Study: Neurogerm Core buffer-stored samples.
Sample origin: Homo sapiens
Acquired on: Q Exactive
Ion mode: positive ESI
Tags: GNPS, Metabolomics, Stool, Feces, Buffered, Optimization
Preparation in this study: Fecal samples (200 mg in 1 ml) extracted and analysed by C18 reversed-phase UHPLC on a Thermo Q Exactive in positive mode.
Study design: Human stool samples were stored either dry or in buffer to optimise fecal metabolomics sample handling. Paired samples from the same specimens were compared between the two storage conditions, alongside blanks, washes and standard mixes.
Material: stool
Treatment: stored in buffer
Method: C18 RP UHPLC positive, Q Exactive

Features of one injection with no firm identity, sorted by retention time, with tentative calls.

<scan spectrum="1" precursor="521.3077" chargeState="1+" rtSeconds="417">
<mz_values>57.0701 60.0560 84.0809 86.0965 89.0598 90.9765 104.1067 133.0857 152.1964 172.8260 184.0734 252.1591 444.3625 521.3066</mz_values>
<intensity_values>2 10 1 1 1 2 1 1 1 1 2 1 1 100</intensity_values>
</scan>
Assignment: Fragments with one fitting formula: 133.0857 C6H13O3+, 104.1067 C5H14NO+, 89.0598 C4H9O2+, 86.0965 C5H12N+, 84.0809 C5H10N+, 57.0701 C4H9+.

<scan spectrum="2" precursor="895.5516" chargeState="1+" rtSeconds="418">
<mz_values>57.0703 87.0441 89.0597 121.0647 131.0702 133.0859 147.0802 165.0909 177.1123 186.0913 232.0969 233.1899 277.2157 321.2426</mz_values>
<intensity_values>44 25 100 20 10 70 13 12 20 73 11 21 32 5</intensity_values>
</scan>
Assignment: Fragments with one fitting formula: 133.0859 C6H13O3+, 131.0702 C6H11O3+, 121.0647 C8H9O+, 89.0597 C4H9O2+, 87.0441 C4H7O2+, 57.0703 C4H9+. Often a marker: 133.0859 (polyethylene glycol unit), 89.0597 (polyethylene glycol unit); isomers are possible.

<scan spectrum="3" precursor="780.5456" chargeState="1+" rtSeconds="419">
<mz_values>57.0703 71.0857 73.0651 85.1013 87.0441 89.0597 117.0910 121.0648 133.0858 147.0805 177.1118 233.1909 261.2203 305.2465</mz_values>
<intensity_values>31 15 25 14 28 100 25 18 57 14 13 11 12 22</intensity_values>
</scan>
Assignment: Ion formula probably C40H78NO13+. Confidence 0.66.
Fragment ions: 57.0703 C4H9+; 71.0857 C5H11+; 73.0651 C4H9O+; 85.1013 C6H13+; 87.0441 C4H7O2+; 89.0597 C4H9O2+; 117.0910 C6H13O2+; 121.0648 C8H9O+; 133.0858 C6H13O3+; 147.0805 C10H11O+; 177.1118 C8H17O4+; 233.1909 C16H25O+; 261.2203 C18H29O+; 305.2465 C20H33O2+

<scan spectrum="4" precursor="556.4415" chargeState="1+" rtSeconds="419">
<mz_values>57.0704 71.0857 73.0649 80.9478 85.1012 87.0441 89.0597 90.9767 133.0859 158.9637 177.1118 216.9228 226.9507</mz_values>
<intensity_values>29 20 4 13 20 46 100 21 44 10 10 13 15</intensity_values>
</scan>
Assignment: Likely Octaethylene glycol monododecyl ether, CCCCCCCCCCCCOCCOCCOCCOCCOCCOCCOCCOCCO or a close isomer (C28H58O9, [M+NH4]+). Confidence 0.72.
Chance of each structure for C28H58O9 [M+NH4]+: Octaethylene glycol monododecyl ether, CCCCCCCCCCCCOCCOCCOCCOCCOCCOCCOCCOCCO, p=72%; not listed, p=28%
Fragment ions: 57.0704 C4H9+; 71.0857 C5H11+; 73.0649 C4H9O+; 85.1012 C6H13+; 87.0441 C4H7O2+; 89.0597 C4H9O2+; 133.0859 C6H13O3+; 177.1118 C8H17O4+

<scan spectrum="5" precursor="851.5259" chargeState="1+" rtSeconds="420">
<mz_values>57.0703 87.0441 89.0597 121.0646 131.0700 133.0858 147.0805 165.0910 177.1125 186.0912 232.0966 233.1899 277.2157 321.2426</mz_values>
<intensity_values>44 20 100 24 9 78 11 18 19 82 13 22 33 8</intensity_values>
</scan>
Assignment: Fragments with one fitting formula: 133.0858 C6H13O3+, 121.0646 C8H9O+, 89.0597 C4H9O2+, 87.0441 C4H7O2+, 57.0703 C4H9+. Often a marker: 133.0858 (polyethylene glycol unit), 89.0597 (polyethylene glycol unit); isomers are possible.

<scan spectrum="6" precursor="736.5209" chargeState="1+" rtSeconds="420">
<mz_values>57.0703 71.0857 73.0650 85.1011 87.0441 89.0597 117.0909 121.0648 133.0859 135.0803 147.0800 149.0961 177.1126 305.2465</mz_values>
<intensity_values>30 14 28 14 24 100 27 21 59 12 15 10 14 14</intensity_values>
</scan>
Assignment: Fragments with one fitting formula: 149.0961 C10H13O+, 135.0803 C9H11O+, 133.0859 C6H13O3+, 121.0648 C8H9O+, 117.0909 C6H13O2+, 89.0597 C4H9O2+, 87.0441 C4H7O2+, 85.1011 C6H13+, 73.0650 C4H9O+, 71.0857 C5H11+, 57.0703 C4H9+. Often a marker: 133.0859 (polyethylene glycol unit), 89.0597 (polyethylene glycol unit); isomers are possible. Tentative formulas, best first: C38H74NO12+ (score 0.39, explains 100%).

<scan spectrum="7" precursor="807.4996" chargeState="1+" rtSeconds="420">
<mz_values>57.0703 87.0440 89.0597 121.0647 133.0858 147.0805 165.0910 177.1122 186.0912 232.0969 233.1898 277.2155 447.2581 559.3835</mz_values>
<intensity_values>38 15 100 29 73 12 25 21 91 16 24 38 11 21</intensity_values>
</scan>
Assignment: Fragments with one fitting formula: 133.0858 C6H13O3+, 121.0647 C8H9O+, 89.0597 C4H9O2+, 87.0440 C4H7O2+, 57.0703 C4H9+. Often a marker: 133.0858 (polyethylene glycol unit), 89.0597 (polyethylene glycol unit); isomers are possible.

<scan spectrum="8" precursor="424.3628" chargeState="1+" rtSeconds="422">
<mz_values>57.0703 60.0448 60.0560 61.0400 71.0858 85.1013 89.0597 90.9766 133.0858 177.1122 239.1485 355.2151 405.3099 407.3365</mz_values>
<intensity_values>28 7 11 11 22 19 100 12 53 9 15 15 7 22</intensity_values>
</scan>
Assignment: [M+NH4]+ of C22H46O6; a weak lead is Laureth-5, CCCCCCCCCCCCOCCOCCOCCOCCOCCO or something close to it. Confidence 0.51.
Chance of each structure for C22H46O6 [M+NH4]+: Laureth-5, CCCCCCCCCCCCOCCOCCOCCOCCOCCO, p=51%; not listed, p=49%
Fragment ions: 57.0703 C4H9+; 71.0858 C5H11+; 85.1013 C6H13+; 239.1485 C10H23O6+ loss of C12H27N; 407.3365 C22H47O6+ loss of NH3

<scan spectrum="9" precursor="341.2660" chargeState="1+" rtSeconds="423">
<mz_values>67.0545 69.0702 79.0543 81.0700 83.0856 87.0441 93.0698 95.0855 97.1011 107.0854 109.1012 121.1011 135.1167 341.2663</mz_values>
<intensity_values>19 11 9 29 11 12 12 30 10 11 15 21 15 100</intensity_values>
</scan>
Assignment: [M+Na]+ of C18H38O4; a weak lead is Triethylene Glycol Monododecyl Ether, CCCCCCCCCCCCOCCOCCOCCO or something close to it. Another ion of the same compound would help confirm this. Confidence 0.66.
Fragment ions: 67.0545 C5H7+; 69.0702 C5H9+; 79.0543 C6H7+; 81.0700 C6H9+; 83.0856 C6H11+; 87.0441 C4H7O2+; 93.0698 C7H9+; 95.0855 C7H11+; 97.1011 C7H13+; 107.0854 C8H11+; 109.1012 C8H13+; 121.1011 C9H13+; 135.1167 C10H15+; 341.2663 precursor

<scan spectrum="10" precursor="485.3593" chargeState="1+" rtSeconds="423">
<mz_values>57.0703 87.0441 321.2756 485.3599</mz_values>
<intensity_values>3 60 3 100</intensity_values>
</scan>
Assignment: Fragments with one fitting formula: 87.0441 C4H7O2+, 57.0703 C4H9+. Tentative formulas, best first: C29H50NaO4+ (score 0.19, explains 88%).

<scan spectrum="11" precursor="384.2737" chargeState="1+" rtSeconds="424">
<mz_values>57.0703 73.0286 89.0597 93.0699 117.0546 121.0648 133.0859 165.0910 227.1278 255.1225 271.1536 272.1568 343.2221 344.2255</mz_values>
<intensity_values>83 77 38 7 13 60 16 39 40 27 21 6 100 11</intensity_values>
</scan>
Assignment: Ion C21H38NO5+, likely [M+NH4]+ of C21H34O5; structure open. Class: Benzene and substituted derivatives. Confidence 0.98.
Chance of each structure for C21H34O5 [M+NH4]+: CC(C)(C)CC(C)(C)c1ccc(OCCOCCOCCOC=O)cc1 (in silico), p=20%; not listed, p=80%
Fragment ions: 57.0703 C4H9+; 73.0286 C3H5O2+; 93.0699 C7H9+; 117.0546 C5H9O3+; 121.0648 C8H9O+; 165.0910 C10H13O2+; 227.1278 C12H19O4+ loss of C9H19NO; 255.1225 C13H19O5+ loss of C8H19N; 271.1536 C14H23O5+ loss of C7H15N

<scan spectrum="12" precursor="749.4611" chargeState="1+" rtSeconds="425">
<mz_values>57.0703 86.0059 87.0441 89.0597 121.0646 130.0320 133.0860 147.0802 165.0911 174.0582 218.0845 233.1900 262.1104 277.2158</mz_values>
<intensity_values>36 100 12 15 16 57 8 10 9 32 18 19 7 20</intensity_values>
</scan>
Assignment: Fragments with one fitting formula: 133.0860 C6H13O3+, 121.0646 C8H9O+, 89.0597 C4H9O2+, 87.0441 C4H7O2+, 57.0703 C4H9+.

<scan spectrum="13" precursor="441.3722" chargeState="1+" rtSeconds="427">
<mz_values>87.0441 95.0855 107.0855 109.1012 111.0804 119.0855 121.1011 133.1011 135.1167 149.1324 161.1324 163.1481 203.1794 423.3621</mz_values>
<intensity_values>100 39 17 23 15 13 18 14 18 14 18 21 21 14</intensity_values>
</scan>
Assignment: [M+H]+ of C30H48O2, probably Soyaspongenol C, CC1(C)C=CC2(C)CCC3(C)C(=CCC4C5(C)CCC(O)C(C)(CO)C5CCC43C)C2C1. Confidence 0.76.
Chance of each structure for C30H48O2 [M+H]+: Soyaspongenol C, CC1(C)C=CC2(C)CCC3(C)C(=CCC4C5(C)CCC(O)C(C)(CO)C5CCC43C)C2C1, p=76%; allobetulone, CC1(C)CCC23CCC4(C)C(CCC5C6(C)CCC(=O)C(C)(C)C6CCC54C)C2C1OC3, p=5%; betulone, C=C(C)C1CCC2(CO)CCC3(C)C(CCC4C5(C)CCC(=O)C(C)(C)C5CCC43C)C12, p=4%; not listed, p=15%
Fragment ions: 87.0441 C4H7O2+; 95.0855 C7H11+; 107.0855 C8H11+; 109.1012 C8H13+; 111.0804 C7H11O+; 119.0855 C9H11+; 121.1011 C9H13+; 133.1011 C10H13+; 135.1167 C10H15+; 149.1324 C11H17+; 161.1324 C12H17+; 163.1481 C12H19+; 203.1794 C15H23+; 423.3621 C30H47O+ loss of H2O

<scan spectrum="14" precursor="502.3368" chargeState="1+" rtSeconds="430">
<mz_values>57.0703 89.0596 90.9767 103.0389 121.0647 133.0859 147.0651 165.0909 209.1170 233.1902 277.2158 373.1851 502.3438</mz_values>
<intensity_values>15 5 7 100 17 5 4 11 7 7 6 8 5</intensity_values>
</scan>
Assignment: [M+NH4]+ of C26H44O8; best candidate, uncertain: CC(C)(C)CC(C)(C)c1ccc(OCCOCCOCCOCCOCCOCC(=O)O)cc1. Class: Benzene and substituted derivatives. Confidence 0.65.
Chance of each structure for C26H44O8 [M+NH4]+: CC(C)(C)CC(C)(C)c1ccc(OCCOCCOCCOCCOCCOCC(=O)O)cc1, p=65%; CCCCCC(C)(C)c1ccc(OCCOCCOCCOCCOCCOCC(=O)O)cc1, p=5%; CCCCCCCCc1ccc(OCCOCCOCCOCCOCCOCC(=O)O)cc1, p=4%; not listed, p=26%
Fragment ions: 57.0703 C4H9+; 89.0596 C4H9O2+; 103.0389 C4H7O3+; 121.0647 C8H9O+; 133.0859 C6H13O3+; 147.0651 C6H11O4+; 165.0909 C10H13O2+; 209.1170 C12H17O3+; 233.1902 C16H25O+; 277.2158 C18H29O2+; 373.1851 C18H29O8+ loss of C8H19N

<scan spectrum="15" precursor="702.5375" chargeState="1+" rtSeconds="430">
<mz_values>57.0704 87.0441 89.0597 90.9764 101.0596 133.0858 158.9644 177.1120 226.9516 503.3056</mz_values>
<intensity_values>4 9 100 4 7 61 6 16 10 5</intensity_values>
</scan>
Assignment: [M+NH4]+ of C35H72O12; a weak lead is CCCCCCCCCCCCCOCCOCCOCCOCCOCCOCCOCCOCCOCCOCCOCCO or something close to it. Class: Organooxygen compounds. Confidence 0.59.
Chance of each structure for C35H72O12 [M+NH4]+: CCCCCCCCCCCCCOCCOCCOCCOCCOCCOCCOCCOCCOCCOCCOCCO, p=59%; not listed, p=41%
Fragment ions: 57.0704 C4H9+; 87.0441 C4H7O2+; 89.0597 C4H9O2+; 101.0596 C5H9O2+; 133.0858 C6H13O3+; 177.1120 C8H17O4+; 503.3056 C22H47O12+ loss of C13H29N

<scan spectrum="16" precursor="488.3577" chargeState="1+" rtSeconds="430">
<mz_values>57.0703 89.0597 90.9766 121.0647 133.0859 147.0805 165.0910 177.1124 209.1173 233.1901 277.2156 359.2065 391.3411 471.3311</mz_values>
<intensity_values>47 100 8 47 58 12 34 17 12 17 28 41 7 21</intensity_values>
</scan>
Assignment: [M+NH4]+ of C26H46O7, probably CC(C)(C)CC(C)(C)c1ccc(OCCOCCOCCOCCOCCOCCO)cc1. Confidence 0.78.
Chance of each structure for C26H46O7 [M+NH4]+: CC(C)(C)CC(C)(C)c1ccc(OCCOCCOCCOCCOCCOCCO)cc1, p=78%; not listed, p=22%
Fragment ions: 57.0703 C4H9+ from *C(C)(C)C; 121.0647 C8H9O+; 147.0805 C10H11O+; 165.0910 C10H13O2+; 209.1173 C12H17O3+; 233.1901 C16H25O+ from *CCOc1ccc(C(C)(C)CC(C)(C)C)cc1; 359.2065 C18H31O7+ from *c1ccc(OCCOCCOCCOCCOCCOCCO)cc1; 391.3411 C22H47O5+ loss of C4H3NO2; 471.3311 C26H47O7+ loss of NH3

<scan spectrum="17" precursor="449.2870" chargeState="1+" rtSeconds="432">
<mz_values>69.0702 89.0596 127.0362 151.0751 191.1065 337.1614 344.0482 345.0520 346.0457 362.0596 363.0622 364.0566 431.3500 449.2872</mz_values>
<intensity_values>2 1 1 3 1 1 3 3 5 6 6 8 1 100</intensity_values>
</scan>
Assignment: The ion is C24H42NaO6+. Another ion of the same compound would help confirm this.

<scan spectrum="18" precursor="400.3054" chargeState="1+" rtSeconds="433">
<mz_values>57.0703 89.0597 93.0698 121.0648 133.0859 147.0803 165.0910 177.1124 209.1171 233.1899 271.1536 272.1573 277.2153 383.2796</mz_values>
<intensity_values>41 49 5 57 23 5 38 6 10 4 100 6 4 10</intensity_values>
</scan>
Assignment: [M+NH4]+ of C22H38O5, probably Triton X-45(n=4), CC(C)(C)CC(C)(C)c1ccc(OCCOCCOCCOCCO)cc1. Class: Benzene and substituted derivatives. Confidence 0.80.
Chance of each structure for C22H38O5 [M+NH4]+: Triton X-45(n=4), CC(C)(C)CC(C)(C)c1ccc(OCCOCCOCCOCCO)cc1, p=80%; not listed, p=20%
Fragment ions: 57.0703 C4H9+ from *C(C)(C)C; 93.0698 C7H9+; 121.0648 C8H9O+; 147.0803 C10H11O+; 165.0910 C10H13O2+; 209.1171 C12H17O3+ loss of C10H25NO2; 271.1536 C14H23O5+ from *c1ccc(OCCOCCOCCOCCO)cc1; 383.2796 C22H39O5+ loss of NH3

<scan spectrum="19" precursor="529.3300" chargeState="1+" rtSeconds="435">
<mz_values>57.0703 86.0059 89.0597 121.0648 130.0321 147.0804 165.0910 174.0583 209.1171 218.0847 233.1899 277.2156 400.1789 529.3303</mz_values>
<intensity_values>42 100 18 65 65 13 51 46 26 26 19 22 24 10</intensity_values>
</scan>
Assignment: Tentative formulas, best first: C27H49N2O6S+ (score 0.66, explains 100%). The first would be C27H45NO6S as [M+NH4]+. If C27H49N2O6S+: fragment formulas: 400.1789 C19H30NO6S+, 277.2156 C18H29O2+, 233.1899 C16H25O+, 218.0847 C9H16NO3S+, 209.1171 C12H17O3+, 174.0583 C7H12NO2S+, 165.0910 C10H13O2+, 147.0804 C10H11O+, 130.0321 C5H8NOS+, 121.0648 C8H9O+, 86.0059 C3H4NS+, 57.0703 C4H9+.

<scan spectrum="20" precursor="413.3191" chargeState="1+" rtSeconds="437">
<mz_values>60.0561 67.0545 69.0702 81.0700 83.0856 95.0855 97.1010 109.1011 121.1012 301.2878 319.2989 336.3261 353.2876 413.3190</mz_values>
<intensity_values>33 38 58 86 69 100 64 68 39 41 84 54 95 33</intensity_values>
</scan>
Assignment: Fragments with one fitting formula: 121.1012 C9H13+, 109.1011 C8H13+, 97.1010 C7H13+, 95.0855 C7H11+, 83.0856 C6H11+, 81.0700 C6H9+, 69.0702 C5H9+, 67.0545 C5H7+. Tentative formulas, best first: C23H45N2O2S+ (score 0.19, explains 96%).

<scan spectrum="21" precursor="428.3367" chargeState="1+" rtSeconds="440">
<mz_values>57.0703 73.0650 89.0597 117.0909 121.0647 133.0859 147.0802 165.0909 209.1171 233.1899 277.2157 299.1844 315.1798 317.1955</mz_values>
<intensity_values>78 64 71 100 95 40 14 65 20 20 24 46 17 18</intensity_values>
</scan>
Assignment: [M+NH4]+ of C24H42O5, probably CCOCCOCCOCCOCCOc1ccc(C(C)(C)CC(C)(C)C)cc1. Class: Benzene and substituted derivatives. Confidence 0.74.
Chance of each structure for C24H42O5 [M+NH4]+: CCOCCOCCOCCOCCOc1ccc(C(C)(C)CC(C)(C)C)cc1, p=74%; not listed, p=26%
Fragment ions: 57.0703 C4H9+ from *C(C)(C)C; 73.0650 C4H9O+ from *CCOCC; 117.0909 C6H13O2+ from *CCOCCOCC; 121.0647 C8H9O+; 147.0802 C10H11O+; 165.0909 C10H13O2+; 209.1171 C12H17O3+; 233.1899 C16H25O+ from *CCOc1ccc(C(C)(C)CC(C)(C)C)cc1; 299.1844 C16H27O5+ from *c1ccc(OCCOCCOCCOCCOCC)cc1

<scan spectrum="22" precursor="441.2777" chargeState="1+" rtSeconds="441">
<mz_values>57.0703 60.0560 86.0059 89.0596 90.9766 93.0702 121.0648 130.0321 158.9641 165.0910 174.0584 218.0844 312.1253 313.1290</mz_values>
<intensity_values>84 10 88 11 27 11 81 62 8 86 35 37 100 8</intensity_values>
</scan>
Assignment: Fragments with one fitting formula: 121.0648 C8H9O+, 93.0702 C7H9+, 89.0596 C4H9O2+, 57.0703 C4H9+. Tentative formulas, best first: C23H41N2O4S+ (score 0.36, explains 82%).

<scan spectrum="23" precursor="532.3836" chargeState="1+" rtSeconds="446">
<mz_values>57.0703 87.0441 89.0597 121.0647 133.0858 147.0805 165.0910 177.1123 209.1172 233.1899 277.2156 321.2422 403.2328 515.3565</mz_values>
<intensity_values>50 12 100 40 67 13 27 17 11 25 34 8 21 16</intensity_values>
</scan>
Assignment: [M+NH4]+ of C28H50O8, probably CC(C)(C)CC(C)(C)c1ccc(OCCOCCOCCOCCOCCOCCOCCO)cc1. Confidence 0.77.
Chance of each structure for C28H50O8 [M+NH4]+: CC(C)(C)CC(C)(C)c1ccc(OCCOCCOCCOCCOCCOCCOCCO)cc1, p=77%; not listed, p=23%
Fragment ions: 57.0703 C4H9+ from *C(C)(C)C; 87.0441 C4H7O2+; 121.0647 C8H9O+; 147.0805 C10H11O+; 165.0910 C10H13O2+; 209.1172 C12H17O3+; 233.1899 C16H25O+ from *CCOc1ccc(C(C)(C)CC(C)(C)C)cc1; 277.2156 C18H29O2+ from *CCOCCOc1ccc(C(C)(C)CC(C)(C)C)cc1; 403.2328 C20H35O8+ from *c1ccc(OCCOCCOCCOCCOCCOCCOCCO)cc1; 515.3565 C28H51O8+ loss of NH3

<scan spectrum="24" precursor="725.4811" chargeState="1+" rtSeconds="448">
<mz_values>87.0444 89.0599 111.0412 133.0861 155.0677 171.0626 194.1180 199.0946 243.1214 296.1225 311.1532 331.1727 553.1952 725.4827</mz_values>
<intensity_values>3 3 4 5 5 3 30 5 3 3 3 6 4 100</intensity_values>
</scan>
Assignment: Fragments with one fitting formula: 133.0861 C6H13O3+, 89.0599 C4H9O2+, 87.0444 C4H7O2+. Often a marker: 133.0861 (polyethylene glycol unit); isomers are possible.

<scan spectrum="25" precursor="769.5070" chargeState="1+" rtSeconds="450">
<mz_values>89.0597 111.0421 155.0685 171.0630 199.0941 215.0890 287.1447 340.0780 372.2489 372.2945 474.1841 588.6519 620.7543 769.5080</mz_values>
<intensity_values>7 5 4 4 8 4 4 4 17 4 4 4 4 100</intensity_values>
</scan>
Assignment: Ion C40H74NaO12+, likely [M+Na]+ of C40H74O12; structure open. Another ion of the same compound would help confirm this. Confidence 0.75.
Fragment ions: 89.0597 C4H9O2+; 111.0421 C4H8NaO2+; 155.0685 C6H12NaO3+; 171.0630 C6H12NaO4+; 199.0941 C8H16NaO4+; 215.0890 C8H16NaO5+; 769.5080 precursor

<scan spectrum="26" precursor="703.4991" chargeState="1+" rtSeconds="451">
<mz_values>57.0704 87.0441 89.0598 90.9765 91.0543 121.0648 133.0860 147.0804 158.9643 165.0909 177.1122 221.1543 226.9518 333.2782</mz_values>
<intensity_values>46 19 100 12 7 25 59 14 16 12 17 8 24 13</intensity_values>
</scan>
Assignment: Ion formula probably C38H71O11+. Confidence 0.55.
Fragment ions: 57.0704 C4H9+; 87.0441 C4H7O2+; 91.0543 C7H7+; 121.0648 C8H9O+; 147.0804 C10H11O+; 165.0909 C10H13O2+; 221.1543 C14H21O2+; 333.2782 C22H37O2+

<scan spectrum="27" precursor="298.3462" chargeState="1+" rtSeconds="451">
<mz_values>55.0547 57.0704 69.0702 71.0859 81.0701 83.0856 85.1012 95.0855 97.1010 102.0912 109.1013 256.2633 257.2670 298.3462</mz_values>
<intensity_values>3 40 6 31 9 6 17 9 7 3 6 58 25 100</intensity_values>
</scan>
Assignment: Ion formula probably C20H44N+. The call may need more than this one scan.

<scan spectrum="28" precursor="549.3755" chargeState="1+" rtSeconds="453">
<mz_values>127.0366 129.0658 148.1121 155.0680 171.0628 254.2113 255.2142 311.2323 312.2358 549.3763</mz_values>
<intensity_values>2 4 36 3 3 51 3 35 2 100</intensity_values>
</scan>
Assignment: The ion is C30H54NaO7+. Another ion of the same compound would help confirm this.

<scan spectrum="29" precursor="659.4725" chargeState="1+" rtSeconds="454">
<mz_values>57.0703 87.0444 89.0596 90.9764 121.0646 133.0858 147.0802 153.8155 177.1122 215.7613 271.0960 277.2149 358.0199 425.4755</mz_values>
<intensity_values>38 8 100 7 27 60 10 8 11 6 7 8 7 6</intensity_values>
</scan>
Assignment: Ion formula probably C36H67O10+. Another ion of the same compound would help confirm this. Confidence 0.66.
Fragment ions: 57.0703 C4H9+; 87.0444 C4H7O2+; 121.0646 C8H9O+; 147.0802 C10H11O+; 271.0960 C16H15O4+; 277.2149 C18H29O2+
